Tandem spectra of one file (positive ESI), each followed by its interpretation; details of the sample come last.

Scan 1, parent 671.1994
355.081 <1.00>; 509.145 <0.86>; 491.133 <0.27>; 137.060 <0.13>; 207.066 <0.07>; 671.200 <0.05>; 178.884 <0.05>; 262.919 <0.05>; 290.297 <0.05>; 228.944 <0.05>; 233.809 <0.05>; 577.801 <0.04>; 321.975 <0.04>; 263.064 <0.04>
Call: Ion formula C33H35O15+; adduct and structure open. Elutes at 4.7 min.

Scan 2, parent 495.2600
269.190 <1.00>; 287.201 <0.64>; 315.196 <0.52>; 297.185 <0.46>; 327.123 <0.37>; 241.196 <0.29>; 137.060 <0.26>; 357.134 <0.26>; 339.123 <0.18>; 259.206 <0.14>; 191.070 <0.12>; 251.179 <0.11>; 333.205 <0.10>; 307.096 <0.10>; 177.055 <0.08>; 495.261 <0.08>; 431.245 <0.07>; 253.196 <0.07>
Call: Ion formula C26H39O9+; adduct and structure open. This scan alone may not settle the call. Elutes at 4.7 min.

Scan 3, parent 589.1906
589.189 <1.00> "C27H34NaO13+ precursor"; 203.053 <0.19> "C6H12NaO6+"; 201.037 <0.15> "C6H10NaO6+"; 379.116 <0.08> "C20H20NaO6+"; 231.064 <0.06> "C11H12NaO4+"; 341.759 <0.05>; 113.021 <0.05> "C3H6NaO3+"; 350.926 <0.05>; 367.004 <0.05>; 230.056 <0.05> "C11H11NaO4+•"; 81.876 <0.04>; 87.998 <0.03>; 63.972 <0.03>; 51.050 <0.03>
Call: Ion C27H34NaO13+, likely [M+Na]+ of C27H34O13; structure open. Elutes at 4.8 min.

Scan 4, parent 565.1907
565.190 <1.00> "C25H34NaO13+ precursor"; 206.055 <0.17> "C9H11NaO4+•"; 381.116 <0.12> "C16H22NaO9+"; 201.037 <0.06>; 535.177 <0.05>; 185.042 <0.04> "C6H10NaO5+"; 203.053 <0.04>; 207.064 <0.04> "C9H12NaO4+"; 403.100 <0.03> "C18H20NaO9+"; 177.055 <0.03> "C10H9O3+"; 534.171 <0.02>; 252.749 <0.02>; 280.090 <0.01>; 58.059 <0.01>; 75.894 <0.01>
Call: Tentative composition C25H34NaO13+. Elutes at 4.8 min.
Candidates for C25H34O13 [M+Na]+, with the chance of each: COc1cc(C(O)C(CO)Oc2c(OC)cc(CO)cc2OC)ccc1OC1OC(CO)C(O)C(O)C1O (0.13); COc1cc(COC2OC(CO)C(O)C(O)C2O)ccc1OC(CO)C(O)c1cc(OC)c(O)c(OC)c1 (in silico) (0.03); other (0.84)

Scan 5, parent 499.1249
163.039 <1.00> "C9H7O3+"; 319.082 <0.20> "C16H15O7+"; 499.126 <0.04> "C25H23O11+ precursor"; 481.206 <0.04>; 347.094 <0.03>
Call: Tentative composition C25H23O11+. Elutes at 4.9 min.
Candidates, with the chance of each: Cynarin, O=C(C=Cc1ccc(O)c(O)c1)OC1CC(OC(=O)C=Cc2ccc(O)c(O)c2)(C(=O)O)CC(O)C1O as [M+H-H2O]+ (0.12); Isochlorogenic acid A, O=C(C=Cc1ccc(O)c(O)c1)OC1CC(O)(C(=O)O)CC(OC(=O)C=Cc2ccc(O)c(O)c2)C1O as [M+H-H2O]+ (0.08); 3,4-Dicaffeoyl-1,5-quinolactone, O=C(C=Cc1ccc(O)c(O)c1)OC1CC2(O)CC(OC2=O)C1OC(=O)C=Cc1ccc(O)c(O)c1 as [M+H]+ (0.07); O=C(C=Cc1ccc(O)c(O)c1)OC1CC2(O)CC(OC(=O)C=Cc3ccc(O)c(O)c3)C1OC2=O as [M+H]+ (0.06); 3,4-di-O-caffeoylquinic acid, O=C(C=Cc1ccc(O)c(O)c1)OC1CC(O)(C(=O)O)CC(O)C1OC(=O)C=Cc1ccc(O)c(O)c1 as [M+H-H2O]+ (0.05); other (0.62)

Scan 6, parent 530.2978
315.196 <1.00>; 297.185 <0.48>; 269.190 <0.34> "C19H25O+"; 351.218 <0.25> "C20H31O5+"; 287.201 <0.24> "C19H27O2+"; 333.206 <0.23> "C20H29O4+"; 251.180 <0.21> "C19H23+"; 245.155 <0.16> "C16H21O2+"; 181.086 <0.12> "C10H13O3+"; 253.196 <0.11> "C19H25+"; 85.029 <0.11> "C4H5O2+"; 93.070 <0.10> "C7H9+"; 119.086 <0.10> "C9H11+"; 199.149 <0.10> "C15H19+"; 197.133 <0.10> "C15H17+"; 153.091 <0.10> "C9H13O2+"; 285.185 <0.09>; 133.102 <0.09> "C10H13+"
Call: Ion C26H44NO10+, likely [M+NH4]+ of C26H40O10; structure open. Elutes at 4.9 min.

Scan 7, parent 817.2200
207.065 <1.00> "C11H11O4+"; 287.055 <0.39> "C15H11O6+"; 177.055 <0.38> "C10H9O3+"; 317.066 <0.19> "C16H13O7+"; 175.039 <0.10> "C10H7O3+"; 351.108 <0.09> "C17H19O8+"; 369.119 <0.08> "C17H21O9+"; 339.106 <0.03>; 145.029 <0.02>; 568.799 <0.02>; 217.056 <0.02>
Call: [M+H]+ of C38H40O20; a weak lead is COc1cc(C=CC(=O)OCC2OC(Oc3cc(O)c4c(=O)c(OC5OC(CO)C(O)C(O)C5O)c(-c5ccc(O)cc5)oc4c3)C(O)C(O)C2O)cc(OC)c1O or something close to it. Class: Flavonoids. Elutes at 5.0 min.
Candidates for C38H40O20 [M+H]+, with the chance of each: COc1cc(C=CC(=O)OCC2OC(Oc3cc(O)c4c(=O)c(OC5OC(CO)C(O)C(O)C5O)c(-c5ccc(O)cc5)oc4c3)C(O)C(O)C2O)cc(OC)c1O (0.24); COc1cc(C=CC(=O)OCC2OC(Oc3ccc(-c4oc5cc(O)cc(O)c5c(=O)c4OC4OC(CO)C(O)C(O)C4O)cc3)C(O)C(O)C2O)cc(OC)c1O (0.13); COc1cc(C=CC(=O)OC2C(COC3OC(CO)C(O)C(O)C3O)OC(Oc3cc4c(O)cc(=O)cc-4oc3-c3ccc(O)c(O)c3)C(O)C2O)cc(OC)c1O (0.10); COc1cc(C=CC(=O)OCC2OC(Oc3c(-c4ccc(O)cc4)oc4cc(OC5OC(CO)C(O)C(O)C5O)cc(O)c4c3=O)C(O)C(O)C2O)cc(OC)c1O (0.09); COc1cc(C=CC(=O)OC2C(Oc3c(-c4ccc(OC5OC(CO)C(O)C(O)C5O)cc4)oc4cc(O)cc(O)c4c3=O)OC(CO)C(O)C2O)cc(OC)c1O (0.05); other (0.39)

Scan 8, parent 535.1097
287.055 <1.00> "C15H11O6+"; 127.039 <0.12> "C6H7O3+"; 85.029 <0.10> "C4H5O2+"; 109.029 <0.07> "C6H5O2+"; 159.029 <0.06> "C6H7O5+"; 145.050 <0.04>; 105.019 <0.04>; 69.034 <0.03>; 97.029 <0.02>; 81.034 <0.02>; 231.050 <0.02>; 99.045 <0.02>
Call: Likely UNII-Y21Y84KXUM, O=C(O)CC(=O)OCC1OC(Oc2c(-c3ccc(O)cc3)oc3cc(O)cc(O)c3c2=O)C(O)C(O)C1O or a close isomer (C24H22O14, [M+H]+). Class: Flavonoids. Elutes at 5.0 min.
Candidates for C24H22O14 [M+H]+, with the chance of each: UNII-Y21Y84KXUM, O=C(O)CC(=O)OCC1OC(Oc2c(-c3ccc(O)cc3)oc3cc(O)cc(O)c3c2=O)C(O)C(O)C1O (0.76); other (0.24)

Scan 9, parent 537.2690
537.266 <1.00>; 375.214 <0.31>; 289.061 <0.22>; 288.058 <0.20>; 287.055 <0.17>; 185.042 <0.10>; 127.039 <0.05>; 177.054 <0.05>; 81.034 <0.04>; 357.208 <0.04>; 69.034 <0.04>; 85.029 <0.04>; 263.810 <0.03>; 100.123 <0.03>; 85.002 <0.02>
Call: Precursor loses C6H12O6 to 357.208. Small ions: 127.039 C6H7O3+, 85.029 C4H5O2+, 81.034 C5H5O+, 69.034 C4H5O+. Elutes at 5.0 min.

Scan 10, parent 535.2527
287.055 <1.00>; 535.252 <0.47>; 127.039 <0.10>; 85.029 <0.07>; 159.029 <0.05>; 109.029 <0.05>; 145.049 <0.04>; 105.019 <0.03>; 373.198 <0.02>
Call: Small ions: 127.039 C6H7O3+, 85.029 C4H5O2+. Elutes at 5.0 min.

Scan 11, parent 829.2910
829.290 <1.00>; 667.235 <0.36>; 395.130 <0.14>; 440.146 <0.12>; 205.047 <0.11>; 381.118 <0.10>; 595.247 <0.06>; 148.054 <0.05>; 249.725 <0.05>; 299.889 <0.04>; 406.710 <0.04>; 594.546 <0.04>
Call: Ion formula C39H50NaO18+; adduct and structure open. This scan alone may not settle the call. Elutes at 5.0 min.

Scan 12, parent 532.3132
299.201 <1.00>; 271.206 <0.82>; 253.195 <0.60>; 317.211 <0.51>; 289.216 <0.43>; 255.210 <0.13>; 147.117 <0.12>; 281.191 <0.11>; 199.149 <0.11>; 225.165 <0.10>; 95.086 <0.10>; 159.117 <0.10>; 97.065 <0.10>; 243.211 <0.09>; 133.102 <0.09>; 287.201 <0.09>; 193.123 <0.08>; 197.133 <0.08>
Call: Ion C26H46NO10+, likely [M+NH4]+ of C26H42O10; structure open. Elutes at 5.0 min.

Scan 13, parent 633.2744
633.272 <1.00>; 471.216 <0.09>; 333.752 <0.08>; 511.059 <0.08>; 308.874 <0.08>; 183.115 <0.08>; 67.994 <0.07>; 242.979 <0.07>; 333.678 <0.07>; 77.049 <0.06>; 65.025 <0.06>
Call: Tentative composition C27H46NaO15+. Another ion of the same compound would help confirm this. Elutes at 5.1 min.

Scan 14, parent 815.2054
331.082 <1.00> "C17H15O7+"; 301.071 <0.51> "C16H13O6+"; 147.044 <0.50> "C9H7O2+"; 177.055 <0.49> "C10H9O3+"; 321.097 <0.09> "C16H17O7+"; 291.087 <0.08> "C15H15O6+"; 394.743 <0.03>; 433.183 <0.03>; 302.015 <0.03>; 84.106 <0.03>
Call: Likely COc1cc(-c2cc(=O)c3c(O)cc(OC4OC(C(=O)O)C(O)C(O)C4OC4OC(COC(=O)C=Cc5ccc(O)cc5)C(O)C(O)C4O)cc3o2)cc(OC)c1O or a close isomer (C38H38O20, [M+H]+). Class: Flavonoids. Elutes at 5.2 min.

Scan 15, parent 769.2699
769.271 <1.00> "C37H46NaO16+ precursor"; 410.133 <0.26> "C30H18O2+•"; 203.053 <0.14> "C6H12NaO6+"; 559.198 <0.14> "C30H32NaO9+"; 201.037 <0.11> "C6H10NaO6+"; 381.116 <0.11>; 411.143 <0.10> "C21H24NaO7+"; 747.738 <0.08>; 756.484 <0.08>; 349.002 <0.06> "C9H10NaO13+"; 94.100 <0.06>; 542.378 <0.06>; 152.966 <0.06>; 71.922 <0.06>
Call: Ion C37H46NaO16+, likely [M+Na]+ of C37H46O16; structure open. Class: Lignan glycosides. Elutes at 5.2 min.

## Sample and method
Source: Lolium multiflorum
Instrument: Orbitrap Fusion
Setting: botanical garden, adult live plants
Material: flower
Dataset: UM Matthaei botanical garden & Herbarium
